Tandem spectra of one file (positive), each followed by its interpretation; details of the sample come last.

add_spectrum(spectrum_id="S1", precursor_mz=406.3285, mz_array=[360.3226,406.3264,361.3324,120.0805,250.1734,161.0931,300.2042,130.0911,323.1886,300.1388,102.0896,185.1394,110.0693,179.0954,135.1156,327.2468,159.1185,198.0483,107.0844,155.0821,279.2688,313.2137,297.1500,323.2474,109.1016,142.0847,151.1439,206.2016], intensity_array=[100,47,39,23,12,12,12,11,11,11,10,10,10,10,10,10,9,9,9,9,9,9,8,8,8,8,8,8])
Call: Likely formula C23H45NO3 ([M+Na]+, ion C23H45NNaO3+). This ion alone may not settle the call. Estimated probability 0.70. Observed at 8.5 min.
Annotated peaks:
  107.0844 C8H11+
  109.1016 C8H13+
  120.0805 C8H10N+
  135.1156 C10H15+
  161.0931 C9H14NaO+
  279.2688 C19H35O+
  360.3226 C22H43NNaO+ (loss of CH2O2)
  406.3264 precursor

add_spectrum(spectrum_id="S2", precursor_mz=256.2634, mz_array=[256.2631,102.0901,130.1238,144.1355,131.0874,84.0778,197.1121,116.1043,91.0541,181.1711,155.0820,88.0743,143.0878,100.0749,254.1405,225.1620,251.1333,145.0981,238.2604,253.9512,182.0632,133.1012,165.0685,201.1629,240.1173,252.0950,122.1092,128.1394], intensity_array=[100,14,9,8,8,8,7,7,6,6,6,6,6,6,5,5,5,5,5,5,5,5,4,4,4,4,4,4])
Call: Ion formula probably C16H34NO+. Observed at 7.7 min.

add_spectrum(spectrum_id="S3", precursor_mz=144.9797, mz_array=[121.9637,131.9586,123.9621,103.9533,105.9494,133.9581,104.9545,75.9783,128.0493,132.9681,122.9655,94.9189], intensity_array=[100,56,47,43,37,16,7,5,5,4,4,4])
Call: Reads as inorganic or metal-containing ion. Estimated probability 0.80. Observed at 14.0 min.

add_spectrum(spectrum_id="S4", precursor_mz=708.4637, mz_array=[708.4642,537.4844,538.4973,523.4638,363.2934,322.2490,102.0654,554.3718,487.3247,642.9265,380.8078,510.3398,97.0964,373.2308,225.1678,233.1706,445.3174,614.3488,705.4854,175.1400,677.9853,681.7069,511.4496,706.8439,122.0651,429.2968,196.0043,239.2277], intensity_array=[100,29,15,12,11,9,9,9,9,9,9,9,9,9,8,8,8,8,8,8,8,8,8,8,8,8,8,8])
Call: Small ions: 102.0654 C3H8N3O+. Observed at 8.9 min.

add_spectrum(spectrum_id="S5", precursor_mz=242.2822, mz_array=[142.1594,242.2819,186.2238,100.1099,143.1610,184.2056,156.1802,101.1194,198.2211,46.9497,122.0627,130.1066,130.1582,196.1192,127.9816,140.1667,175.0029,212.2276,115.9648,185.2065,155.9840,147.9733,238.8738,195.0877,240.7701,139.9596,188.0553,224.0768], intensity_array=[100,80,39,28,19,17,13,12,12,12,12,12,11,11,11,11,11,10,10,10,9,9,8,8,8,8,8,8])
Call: Small ions: 130.1582 C8H20N+. Observed at 13.0 min.

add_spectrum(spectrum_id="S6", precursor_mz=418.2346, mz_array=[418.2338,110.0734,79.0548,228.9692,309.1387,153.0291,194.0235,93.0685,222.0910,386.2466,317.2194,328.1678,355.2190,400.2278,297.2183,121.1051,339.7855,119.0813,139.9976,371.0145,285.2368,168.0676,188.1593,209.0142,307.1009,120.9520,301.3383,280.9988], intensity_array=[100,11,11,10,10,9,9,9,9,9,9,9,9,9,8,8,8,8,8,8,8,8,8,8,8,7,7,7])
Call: Ion formula probably C25H33NNaO3+. This ion alone may not settle the call. Observed at 7.7 min.

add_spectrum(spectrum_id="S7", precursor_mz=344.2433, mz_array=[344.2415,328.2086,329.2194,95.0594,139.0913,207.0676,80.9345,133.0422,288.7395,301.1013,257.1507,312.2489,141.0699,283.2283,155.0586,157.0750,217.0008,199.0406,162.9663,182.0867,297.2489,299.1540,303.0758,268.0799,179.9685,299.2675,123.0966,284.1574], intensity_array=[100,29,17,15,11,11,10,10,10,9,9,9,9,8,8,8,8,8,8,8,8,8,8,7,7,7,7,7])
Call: Small ions: 157.0750 C10H9N2+, 141.0699 C11H9+, 95.0594 C5H7N2+. Observed at 9.6 min.

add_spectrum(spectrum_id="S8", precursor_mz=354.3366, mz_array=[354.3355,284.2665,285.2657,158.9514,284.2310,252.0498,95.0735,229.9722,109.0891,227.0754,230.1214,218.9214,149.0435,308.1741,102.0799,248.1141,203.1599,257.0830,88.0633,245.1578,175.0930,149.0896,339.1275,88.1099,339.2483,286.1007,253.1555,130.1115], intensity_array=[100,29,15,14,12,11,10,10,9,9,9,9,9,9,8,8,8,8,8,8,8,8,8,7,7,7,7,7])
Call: Ion formula probably C22H44NO2+. Observed at 9.6 min.

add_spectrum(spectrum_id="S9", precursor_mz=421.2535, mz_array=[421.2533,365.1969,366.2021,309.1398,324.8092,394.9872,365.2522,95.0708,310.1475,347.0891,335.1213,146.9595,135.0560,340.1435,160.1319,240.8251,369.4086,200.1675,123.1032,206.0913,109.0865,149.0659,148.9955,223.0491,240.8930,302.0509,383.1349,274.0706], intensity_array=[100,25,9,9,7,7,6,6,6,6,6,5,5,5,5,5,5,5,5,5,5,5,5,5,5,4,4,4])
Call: No annotation. Observed at 9.9 min.

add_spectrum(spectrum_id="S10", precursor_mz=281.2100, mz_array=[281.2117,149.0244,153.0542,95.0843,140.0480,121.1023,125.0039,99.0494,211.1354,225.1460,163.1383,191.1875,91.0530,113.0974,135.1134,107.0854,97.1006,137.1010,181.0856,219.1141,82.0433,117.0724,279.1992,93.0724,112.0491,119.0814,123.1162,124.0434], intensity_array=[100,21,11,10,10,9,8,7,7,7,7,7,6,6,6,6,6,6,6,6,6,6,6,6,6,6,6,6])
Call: The ion is C17H29O3+. This scan alone may not settle the call. Observed at 7.9 min.

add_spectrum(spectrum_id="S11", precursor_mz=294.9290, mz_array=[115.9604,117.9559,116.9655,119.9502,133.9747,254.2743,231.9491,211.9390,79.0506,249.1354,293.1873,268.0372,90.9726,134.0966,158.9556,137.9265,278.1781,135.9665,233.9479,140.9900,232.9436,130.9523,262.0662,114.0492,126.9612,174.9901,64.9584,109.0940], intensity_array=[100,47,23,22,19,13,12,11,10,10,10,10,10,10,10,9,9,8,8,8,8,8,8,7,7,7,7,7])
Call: Reads as inorganic or metal-containing ion. Estimated probability 0.65. Observed at 13.5 min.

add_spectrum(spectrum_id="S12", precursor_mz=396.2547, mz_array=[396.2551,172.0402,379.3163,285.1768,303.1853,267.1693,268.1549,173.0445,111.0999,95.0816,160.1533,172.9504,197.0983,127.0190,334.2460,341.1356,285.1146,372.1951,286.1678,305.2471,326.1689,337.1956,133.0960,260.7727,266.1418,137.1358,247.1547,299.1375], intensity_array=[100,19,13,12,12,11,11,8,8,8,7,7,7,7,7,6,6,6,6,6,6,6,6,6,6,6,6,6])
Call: Ion formula probably C25H34NO3+. This scan alone may not settle the call. Observed at 7.6 min.

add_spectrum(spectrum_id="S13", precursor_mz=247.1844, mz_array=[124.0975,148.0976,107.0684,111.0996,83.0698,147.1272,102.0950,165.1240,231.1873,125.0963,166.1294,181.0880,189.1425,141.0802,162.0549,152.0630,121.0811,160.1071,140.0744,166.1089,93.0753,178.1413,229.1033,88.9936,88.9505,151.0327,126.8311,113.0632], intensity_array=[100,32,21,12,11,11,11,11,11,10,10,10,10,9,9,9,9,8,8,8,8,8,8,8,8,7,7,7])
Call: Possibly a dimer of the ion at 124.0975. Observed at 9.3 min.

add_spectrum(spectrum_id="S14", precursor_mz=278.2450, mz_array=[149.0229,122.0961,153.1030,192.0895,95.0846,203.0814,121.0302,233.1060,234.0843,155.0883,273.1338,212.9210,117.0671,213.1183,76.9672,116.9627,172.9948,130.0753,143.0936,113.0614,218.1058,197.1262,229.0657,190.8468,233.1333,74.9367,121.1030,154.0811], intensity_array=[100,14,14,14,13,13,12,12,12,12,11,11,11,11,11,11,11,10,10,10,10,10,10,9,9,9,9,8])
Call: Ion formula probably C16H33NNaO+. This ion alone may not settle the call. Some main peaks are unassigned, so the spectrum may be mixed. Observed at 7.8 min.

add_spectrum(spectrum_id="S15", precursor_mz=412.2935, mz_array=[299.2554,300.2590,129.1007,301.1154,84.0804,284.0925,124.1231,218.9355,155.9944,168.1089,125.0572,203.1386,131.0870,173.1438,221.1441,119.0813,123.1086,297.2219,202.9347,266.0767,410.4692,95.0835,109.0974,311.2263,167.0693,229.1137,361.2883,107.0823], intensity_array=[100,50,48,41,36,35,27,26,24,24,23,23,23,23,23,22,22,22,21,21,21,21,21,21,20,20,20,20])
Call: Small ions: 119.0813 C4H11N2O2+, 84.0804 C5H10N+. Often a marker: 84.0804 (lysine or pipecolate immonium); isomers are possible. Observed at 8.1 min.

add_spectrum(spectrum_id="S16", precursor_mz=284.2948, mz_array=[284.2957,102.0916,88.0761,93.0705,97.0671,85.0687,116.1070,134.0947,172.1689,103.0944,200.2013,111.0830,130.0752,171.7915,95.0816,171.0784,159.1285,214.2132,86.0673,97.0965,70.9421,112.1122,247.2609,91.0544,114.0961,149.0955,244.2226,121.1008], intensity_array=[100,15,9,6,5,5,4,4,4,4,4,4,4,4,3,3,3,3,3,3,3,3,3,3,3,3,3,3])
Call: The ion is C18H38NO+. Observed at 8.5 min.

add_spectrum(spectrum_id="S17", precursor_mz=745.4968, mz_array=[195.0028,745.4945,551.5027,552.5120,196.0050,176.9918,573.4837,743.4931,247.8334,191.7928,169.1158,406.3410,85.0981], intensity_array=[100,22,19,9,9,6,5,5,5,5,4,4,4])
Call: Ion formula probably C38H75NaO10P+. Observed at 8.8 min.
Annotated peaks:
  176.9918 C3H7NaO5P+
  195.0028 C3H9NaO6P+
  745.4945 precursor

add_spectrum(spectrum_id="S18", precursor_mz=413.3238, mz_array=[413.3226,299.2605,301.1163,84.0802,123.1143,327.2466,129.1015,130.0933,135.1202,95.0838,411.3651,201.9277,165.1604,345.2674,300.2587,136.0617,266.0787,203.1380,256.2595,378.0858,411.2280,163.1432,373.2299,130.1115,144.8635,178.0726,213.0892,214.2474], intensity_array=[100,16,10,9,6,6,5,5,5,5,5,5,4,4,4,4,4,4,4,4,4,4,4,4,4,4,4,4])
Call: Small ions: 163.1432 C7H19N2O2+, 84.0802 C5H10N+. Often a marker: 84.0802 (lysine or pipecolate immonium); isomers are possible. Observed at 8.1 min.

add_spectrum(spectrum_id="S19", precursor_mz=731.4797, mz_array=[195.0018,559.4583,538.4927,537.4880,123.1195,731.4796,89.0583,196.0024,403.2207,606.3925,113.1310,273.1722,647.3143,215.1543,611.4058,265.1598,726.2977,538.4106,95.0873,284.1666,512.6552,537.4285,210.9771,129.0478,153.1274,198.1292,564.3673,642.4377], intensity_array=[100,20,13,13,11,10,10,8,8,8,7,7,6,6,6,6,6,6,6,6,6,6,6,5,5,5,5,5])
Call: Ion formula probably C37H73NaO10P+. Observed at 8.9 min.
Annotated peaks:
  153.1274 C10H17O+
  195.0018 C3H9NaO6P+
  265.1598 C19H21O+
  403.2207 C18H37NaO6P+
  731.4796 precursor

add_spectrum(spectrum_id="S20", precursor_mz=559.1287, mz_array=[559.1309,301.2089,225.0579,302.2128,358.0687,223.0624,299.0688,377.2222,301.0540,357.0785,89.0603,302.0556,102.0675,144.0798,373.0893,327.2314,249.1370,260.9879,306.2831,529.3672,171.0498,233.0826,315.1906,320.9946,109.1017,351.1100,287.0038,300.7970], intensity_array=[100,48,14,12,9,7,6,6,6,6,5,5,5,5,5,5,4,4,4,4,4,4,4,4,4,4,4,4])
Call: Small ions: 144.0798 C10H10N+, 109.1017 C8H13+, 89.0603 C4H9O2+. Observed at 8.5 min.

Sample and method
The study covers: Staphylococcus aureus, Staphylococcus haemolyticus, Acinetobacter pittii, Pantoea conspicua
MS platform: maXis
Method: C18 reversed phase, positive mode, maXis Impact
Extract: 50% methanol
Material: bacterial isolate extract
Dataset: Metabolome vs Metagenome Project
Tags: Bacteria, ISS
Accession: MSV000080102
